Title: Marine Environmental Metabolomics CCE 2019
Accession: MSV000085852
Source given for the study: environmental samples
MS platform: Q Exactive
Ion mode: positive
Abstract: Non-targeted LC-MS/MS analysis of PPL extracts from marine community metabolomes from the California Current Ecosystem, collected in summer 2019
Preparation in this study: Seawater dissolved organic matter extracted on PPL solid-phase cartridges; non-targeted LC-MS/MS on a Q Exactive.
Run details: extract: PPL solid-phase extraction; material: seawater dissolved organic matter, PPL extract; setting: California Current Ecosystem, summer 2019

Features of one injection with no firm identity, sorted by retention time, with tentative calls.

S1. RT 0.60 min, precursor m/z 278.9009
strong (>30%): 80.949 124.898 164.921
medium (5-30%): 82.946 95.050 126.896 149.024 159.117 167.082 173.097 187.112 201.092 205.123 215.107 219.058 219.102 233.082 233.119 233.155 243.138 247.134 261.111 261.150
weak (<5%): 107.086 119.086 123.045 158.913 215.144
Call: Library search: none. Formula: undetermined.

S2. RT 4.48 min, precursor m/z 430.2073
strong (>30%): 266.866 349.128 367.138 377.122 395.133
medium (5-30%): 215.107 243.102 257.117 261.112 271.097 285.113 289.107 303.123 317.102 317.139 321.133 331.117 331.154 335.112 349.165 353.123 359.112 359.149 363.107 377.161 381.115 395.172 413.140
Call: Likely formula C20H28O9 ([M+NH4]+, ion C20H32NO9+).

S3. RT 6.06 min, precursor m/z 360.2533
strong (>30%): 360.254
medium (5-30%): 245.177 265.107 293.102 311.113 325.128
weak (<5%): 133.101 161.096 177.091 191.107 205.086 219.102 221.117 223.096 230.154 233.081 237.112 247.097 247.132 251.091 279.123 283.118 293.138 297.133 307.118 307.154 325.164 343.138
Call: Best ion formula, uncertain: C22H34NO3+.

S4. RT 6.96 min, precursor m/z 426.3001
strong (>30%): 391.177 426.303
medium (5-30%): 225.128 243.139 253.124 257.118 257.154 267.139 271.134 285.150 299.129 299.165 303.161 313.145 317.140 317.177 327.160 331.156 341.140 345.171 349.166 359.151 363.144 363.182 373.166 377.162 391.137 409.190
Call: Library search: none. Formula: undetermined.

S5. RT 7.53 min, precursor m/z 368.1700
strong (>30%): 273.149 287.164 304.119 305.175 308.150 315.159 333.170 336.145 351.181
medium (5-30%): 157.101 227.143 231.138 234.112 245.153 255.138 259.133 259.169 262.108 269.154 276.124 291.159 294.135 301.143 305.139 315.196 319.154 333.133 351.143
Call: Likely formula C18H25NO7 ([M+H]+, ion C18H26NO7+). (p = 0.83).
Annotated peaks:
  336.145: C17H22NO6+
  333.133: C18H21O6+
  308.150: C16H22NO5+
  305.139: C17H21O5+
  304.119: C16H18NO5+
  294.135: C15H20NO5+
  291.159: C17H23O4+
  276.124: C15H18NO4+
  273.149: C17H21O3+
  262.108: C14H16NO4+
  259.169: C17H23O2+
  259.133: C16H19O3+
  255.138: C17H19O2+
  234.112: C13H16NO3+
  231.138: C15H19O2+
  227.143: C16H19O+
  157.101: C12H13+

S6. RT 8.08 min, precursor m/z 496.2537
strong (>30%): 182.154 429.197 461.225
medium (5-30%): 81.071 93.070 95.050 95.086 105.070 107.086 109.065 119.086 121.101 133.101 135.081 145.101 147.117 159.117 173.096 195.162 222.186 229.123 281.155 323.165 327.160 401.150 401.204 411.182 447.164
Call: Best ion formula, uncertain: C25H38NO9+. (p = 0.58).
Annotated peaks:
  411.182: C24H27O6+
  229.123: C15H17O2+
  222.186: C14H24NO+
  182.154: C11H20NO+
  159.117: C12H15+
  147.117: C11H15+
  135.081: C9H11O+
  133.101: C10H13+
  121.101: C9H13+
  119.086: C9H11+
  109.065: C7H9O+
  107.086: C8H11+
  105.070: C8H9+
  95.086: C7H11+
  95.050: C6H7O+
  93.070: C7H9+
  81.071: C6H9+

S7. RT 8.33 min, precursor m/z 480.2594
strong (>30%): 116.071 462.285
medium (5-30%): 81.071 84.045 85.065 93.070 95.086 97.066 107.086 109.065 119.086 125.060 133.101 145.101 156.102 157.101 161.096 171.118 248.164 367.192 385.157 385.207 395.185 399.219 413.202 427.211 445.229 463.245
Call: Ion formula C25H38NO8+; adduct and structure open. (p = 0.98).
Annotated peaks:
  399.219: C24H31O5+
  395.185: C24H27O5+
  367.192: C23H27O4+
  248.164: C15H22NO2+
  171.118: C13H15+
  161.096: C11H13O+
  157.101: C12H13+
  156.102: C8H14NO2+
  133.101: C10H13+
  125.060: C7H9O2+
  119.086: C9H11+
  109.065: C7H9O+
  107.086: C8H11+
  97.066: C6H9O+
  95.086: C7H11+
  93.070: C7H9+
  85.065: C5H9O+
  81.071: C6H9+

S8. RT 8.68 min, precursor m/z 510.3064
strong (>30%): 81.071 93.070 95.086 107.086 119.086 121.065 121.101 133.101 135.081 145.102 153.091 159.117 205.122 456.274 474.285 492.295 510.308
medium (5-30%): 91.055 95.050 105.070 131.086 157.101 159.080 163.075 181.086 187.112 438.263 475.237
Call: Likely formula C27H43NO8 ([M+H]+, ion C27H44NO8+). (p = 0.72).
Annotated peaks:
  510.308: precursor
  474.285: C27H40NO6+
  456.274: C24H40O8+•
  438.263: C24H38O7+•
  205.122: C13H17O2+
  187.112: C13H15O+
  181.086: C10H13O3+
  163.075: C10H11O2+
  159.117: C12H15+
  159.080: C11H11O+
  157.101: C12H13+
  153.091: C9H13O2+
  135.081: C9H11O+
  133.101: C10H13+
  131.086: C10H11+
  121.101: C9H13+
  121.065: C8H9O+
  119.086: C9H11+
  107.086: C8H11+
  105.070: C8H9+
  95.086: C7H11+
  95.050: C6H7O+
  93.070: C7H9+
  91.055: C7H7+
  81.071: C6H9+

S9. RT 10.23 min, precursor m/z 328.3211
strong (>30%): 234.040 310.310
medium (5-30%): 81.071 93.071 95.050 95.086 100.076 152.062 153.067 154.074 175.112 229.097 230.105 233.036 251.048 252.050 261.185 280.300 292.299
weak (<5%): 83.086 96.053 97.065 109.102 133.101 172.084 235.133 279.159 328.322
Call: Ion formula C20H42NO2+; adduct and structure open.

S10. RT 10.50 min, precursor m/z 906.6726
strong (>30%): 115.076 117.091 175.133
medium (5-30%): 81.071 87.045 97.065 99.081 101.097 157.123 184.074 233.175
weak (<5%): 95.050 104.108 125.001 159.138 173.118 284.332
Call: Likely CC(O)COC(C)COC(C)COC(C)COC(C)COC(C)COC(C)COC(C)COC(C)COC(C)COC(C)COC(C)COC(C)COC(C)COC(C)CO (C45H92O16, [M+NH4]+). Likely class: Organooxygen compounds. (p = 0.76).
Structure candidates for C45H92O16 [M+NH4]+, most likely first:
  CC(O)COC(C)COC(C)COC(C)COC(C)COC(C)COC(C)COC(C)COC(C)COC(C)COC(C)COC(C)COC(C)COC(C)COC(C)CO, p=76%
  other, p=24%
Annotated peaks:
  233.175: C12H25O4+
  184.074: C9H12O4+•
  175.133: C9H19O3+
  173.118: C9H17O3+
  159.138: C9H19O2+
  157.123: C9H17O2+
  117.091: C6H13O2+
  115.076: C6H11O2+
  101.097: C6H13O+
  99.081: C6H11O+
  97.065: C6H9O+
  87.045: C4H7O2+
  81.071: C6H9+

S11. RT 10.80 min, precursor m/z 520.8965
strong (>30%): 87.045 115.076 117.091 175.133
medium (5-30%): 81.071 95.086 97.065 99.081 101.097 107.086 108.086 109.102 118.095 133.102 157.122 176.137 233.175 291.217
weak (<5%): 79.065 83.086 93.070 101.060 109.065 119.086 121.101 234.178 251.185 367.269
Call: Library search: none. Formula: undetermined. Fragments with one fitting formula: 133.102 C10H13+, 117.091 C6H13O2+, 115.076 C6H11O2+, 109.102 C8H13+, 107.086 C8H11+, 101.097 C6H13O+, 99.081 C6H11O+, 97.065 C6H9O+, 95.086 C7H11+, 87.045 C4H7O2+, 81.071 C6H9+.

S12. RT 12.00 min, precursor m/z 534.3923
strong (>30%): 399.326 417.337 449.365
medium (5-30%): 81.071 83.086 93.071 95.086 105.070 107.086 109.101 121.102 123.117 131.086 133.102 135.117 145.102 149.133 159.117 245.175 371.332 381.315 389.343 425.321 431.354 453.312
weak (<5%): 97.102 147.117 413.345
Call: Best ion formula, uncertain: C29H57ClNO5+. (p = 0.75).
Annotated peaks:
  425.321: C26H46ClO2+
  389.343: C26H45O2+
  371.332: C26H43O+
  245.175: C13H25O4+
  159.117: C12H15+
  149.133: C11H17+
  147.117: C11H15+
  135.117: C10H15+
  133.102: C10H13+
  131.086: C10H11+
  123.117: C9H15+
  121.102: C9H13+
  109.101: C8H13+
  107.086: C8H11+
  105.070: C8H9+
  95.086: C7H11+
  93.071: C7H9+
  83.086: C6H11+
  81.071: C6H9+

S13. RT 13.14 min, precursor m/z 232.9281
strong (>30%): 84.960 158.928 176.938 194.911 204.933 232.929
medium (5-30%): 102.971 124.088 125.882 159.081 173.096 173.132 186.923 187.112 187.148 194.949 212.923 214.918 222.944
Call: Likely inorganic or metal-containing ion. (p = 0.80)
